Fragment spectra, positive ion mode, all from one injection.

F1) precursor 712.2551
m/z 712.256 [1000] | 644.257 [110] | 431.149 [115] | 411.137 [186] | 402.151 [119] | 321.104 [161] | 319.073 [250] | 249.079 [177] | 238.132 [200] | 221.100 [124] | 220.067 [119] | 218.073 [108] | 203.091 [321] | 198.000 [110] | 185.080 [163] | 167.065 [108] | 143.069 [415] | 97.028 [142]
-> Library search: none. No confident formula. Observed at 2.2 min.

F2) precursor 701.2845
m/z 701.284 [1000] <C27H50NaO19+ precursor> | 521.232 [72] | 481.192 [50] <C20H33O13+> | 423.152 [56] | 383.145 [78] | 339.095 [51] | 325.126 [49] | 279.142 [46] <C12H23O7+> | 259.043 [45] | 238.149 [54] | 238.123 [99] | 221.104 [209] | 204.094 [88] | 203.093 [232] | 173.078 [59] <C6H14NaO4+> | 143.070 [250] <C7H11O3+> | 127.039 [92] <C6H7O3+> | 97.029 [92] <C5H5O2+>
-> C27H50NaO19+; most likely C27H50O19 as [M+Na]+. No structure assigned. This ion alone may not settle the call. Estimated probability 0.79. Observed at 2.2 min.

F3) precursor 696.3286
m/z 441.187 [115] | 384.161 [100] | 383.156 [374] <C15H27O11+> | 280.142 [134] | 279.144 [561] <C12H23O7+> | 222.109 [174] | 221.101 [765] <C9H17O6+> | 204.093 [81] | 203.092 [807] <C9H15O5+> | 186.086 [86] | 185.080 [396] <C9H13O4+> | 155.069 [174] <C8H11O3+> | 145.051 [136] | 143.071 [1000] <C7H11O3+> | 127.038 [130] <C6H7O3+> | 113.060 [183] <C6H9O2+> | 97.028 [260] <C5H5O2+> | 85.030 [122]
-> Best ion formula, uncertain: C27H54NO19+. This ion alone may not settle the call. Estimated probability 0.81. Observed at 2.2 min.

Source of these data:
Organism: Homo sapiens
Acquired on: maXis
Study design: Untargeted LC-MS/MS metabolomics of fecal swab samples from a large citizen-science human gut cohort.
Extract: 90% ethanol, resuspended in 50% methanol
Clinical group: healthy
Material: feces
Title: AmericanGut3K dataset
